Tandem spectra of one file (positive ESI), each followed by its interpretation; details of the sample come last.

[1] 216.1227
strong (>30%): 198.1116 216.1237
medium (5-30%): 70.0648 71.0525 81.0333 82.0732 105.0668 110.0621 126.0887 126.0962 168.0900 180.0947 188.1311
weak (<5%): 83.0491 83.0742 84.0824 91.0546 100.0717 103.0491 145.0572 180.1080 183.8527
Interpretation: Ion formula probably C10H18NO4+. This spectrum alone may not be enough to confirm it. Retention time: 1049 s.
Annotated peaks: 70.0648 C4H8N+; 81.0333 C5H5O+; 198.1116 C10H16NO3+ loss of H2O; 216.1237 C10H18NO4+ (precursor)

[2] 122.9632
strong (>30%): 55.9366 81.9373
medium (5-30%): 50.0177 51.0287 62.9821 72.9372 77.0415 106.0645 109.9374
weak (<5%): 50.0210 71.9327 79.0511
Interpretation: Reads as inorganic or metal-containing ion. Retention time: 1048 s.

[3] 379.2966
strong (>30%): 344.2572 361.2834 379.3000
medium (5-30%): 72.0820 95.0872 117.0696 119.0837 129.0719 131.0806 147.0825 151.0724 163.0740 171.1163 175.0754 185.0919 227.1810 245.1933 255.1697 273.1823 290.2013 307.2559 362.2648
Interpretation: Candidate ion formulas, none certain: C22H39N2O3+ (score 0.58, explains 52%). The first would be C22H38N2O3 as [M+H]+. Assuming C22H39N2O3+: assigned ions: 361.2834 C22H37N2O2+, 344.2572 C22H34NO2+, 255.1697 C13H23N2O3+, 185.0919 C8H13N2O3+, 175.0754 C11H11O2+, 171.1163 C13H15+, 131.0806 C5H11N2O2+, 117.0696 C9H9+, 72.0820 C4H10N+. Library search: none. Retention time: 1049 s.

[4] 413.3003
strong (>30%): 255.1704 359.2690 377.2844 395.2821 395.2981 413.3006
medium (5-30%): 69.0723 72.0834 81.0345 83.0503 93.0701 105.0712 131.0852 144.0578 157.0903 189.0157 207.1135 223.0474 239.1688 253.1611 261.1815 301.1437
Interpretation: Losses from the precursor: 3 H2O to 359.2690. Small ions: 131.0852 C10H11+, 93.0701 C7H9+, 83.0503 C5H7O+, 81.0345 C5H5O+. No confident formula. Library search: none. Retention time: 1046 s.

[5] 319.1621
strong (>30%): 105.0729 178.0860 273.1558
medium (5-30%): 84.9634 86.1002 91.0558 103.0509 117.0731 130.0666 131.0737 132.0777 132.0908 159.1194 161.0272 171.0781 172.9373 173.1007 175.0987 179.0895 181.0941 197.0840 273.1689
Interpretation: Ion formula probably C15H24N2NaO4+. Retention time: 1047 s.
Annotated peaks: 131.0737 C9H9N+•; 132.0777 C7H11NNa+; 171.0781 C10H12NaO+; 175.0987 C11H13NO+•; 178.0860 C10H12NO2+; 181.0941 C7H14N2NaO2+; 197.0840 C13H11NO+•; 273.1558 C14H22N2NaO2+ loss of CH2O2

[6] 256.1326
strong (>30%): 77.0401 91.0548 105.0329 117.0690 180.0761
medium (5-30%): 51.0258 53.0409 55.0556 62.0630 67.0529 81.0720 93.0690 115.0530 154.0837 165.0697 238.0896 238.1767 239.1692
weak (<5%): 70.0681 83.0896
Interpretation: Losses from the precursor: C3H9NO2 to 165.0697. Small ions: 91.0548 C7H7+. Commonly read as 91.0548 (benzyl or tropylium), though other structures fit. No confident formula. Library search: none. Retention time: 1046 s.

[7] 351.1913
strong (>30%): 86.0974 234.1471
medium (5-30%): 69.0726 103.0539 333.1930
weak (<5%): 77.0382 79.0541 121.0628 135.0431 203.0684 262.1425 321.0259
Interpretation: Small ions: 103.0539 C8H7+, 86.0974 C5H12N+. Commonly read as 86.0974 (leucine or isoleucine immonium), though other structures fit. Candidate ion formulas, none certain: C18H27N2O5+ (score 0.37, explains 67%). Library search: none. Retention time: 1045 s.

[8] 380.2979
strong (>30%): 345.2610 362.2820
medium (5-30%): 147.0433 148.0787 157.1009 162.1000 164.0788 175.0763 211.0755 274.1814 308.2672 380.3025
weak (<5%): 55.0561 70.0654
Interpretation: The ion is C22H39N2O3+. The selected precursor is its M+1 isotope peak. Retention time: 1050 s.

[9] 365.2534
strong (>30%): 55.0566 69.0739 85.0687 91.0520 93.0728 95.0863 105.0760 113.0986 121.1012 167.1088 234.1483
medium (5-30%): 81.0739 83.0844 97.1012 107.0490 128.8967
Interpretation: Small ions: 121.1012 C9H13+, 97.1012 C7H13+, 95.0863 C7H11+, 83.0844 C6H11+. No confident formula. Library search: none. Retention time: 1044 s.

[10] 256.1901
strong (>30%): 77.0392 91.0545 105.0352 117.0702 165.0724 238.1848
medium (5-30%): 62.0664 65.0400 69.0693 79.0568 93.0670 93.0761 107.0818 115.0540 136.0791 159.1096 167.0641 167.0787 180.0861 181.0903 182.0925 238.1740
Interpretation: The ion is C14H26NO3+. Much of the strong signal is not assigned to this ion. Retention time: 1044 s.

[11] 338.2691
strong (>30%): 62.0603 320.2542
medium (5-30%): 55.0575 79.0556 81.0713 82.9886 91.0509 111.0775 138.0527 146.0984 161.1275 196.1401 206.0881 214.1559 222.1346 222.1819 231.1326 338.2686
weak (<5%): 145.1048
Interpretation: Ion formula probably C20H36NO3+. Retention time: 1044 s.

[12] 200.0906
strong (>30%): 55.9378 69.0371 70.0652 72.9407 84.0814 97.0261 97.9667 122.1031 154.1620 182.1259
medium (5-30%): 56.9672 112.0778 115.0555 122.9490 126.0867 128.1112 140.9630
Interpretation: Small ions: 84.0814 C5H10N+, 70.0652 C4H8N+. Commonly read as 84.0814 (lysine or pipecolate immonium), 70.0652 (proline immonium), though other structures fit. No confident formula. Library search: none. Retention time: 1045 s.

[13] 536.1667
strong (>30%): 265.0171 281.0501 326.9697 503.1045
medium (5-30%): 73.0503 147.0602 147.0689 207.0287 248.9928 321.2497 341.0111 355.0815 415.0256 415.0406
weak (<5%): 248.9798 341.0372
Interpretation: Reads as siloxane background ion. Retention time: 1047 s.

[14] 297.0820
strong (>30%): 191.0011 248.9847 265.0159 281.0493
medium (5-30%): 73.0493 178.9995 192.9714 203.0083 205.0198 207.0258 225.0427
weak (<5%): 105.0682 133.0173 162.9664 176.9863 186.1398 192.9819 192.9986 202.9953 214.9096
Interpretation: Reads as siloxane background ion. Retention time: 1048 s.

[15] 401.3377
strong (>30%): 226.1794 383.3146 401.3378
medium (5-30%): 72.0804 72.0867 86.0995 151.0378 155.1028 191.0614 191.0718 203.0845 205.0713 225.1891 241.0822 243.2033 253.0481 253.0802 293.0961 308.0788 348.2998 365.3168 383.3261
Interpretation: Losses from the precursor: H2O to 383.3261, 2 H2O to 365.3168. Small ions: 72.0804 C4H10N+. No confident formula. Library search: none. Retention time: 1047 s.

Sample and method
Source given for the study: vinegar
Acquired on: Agilent 5977B,  TripleTOF5600
Sample metadata: material: commercial vinegar
Data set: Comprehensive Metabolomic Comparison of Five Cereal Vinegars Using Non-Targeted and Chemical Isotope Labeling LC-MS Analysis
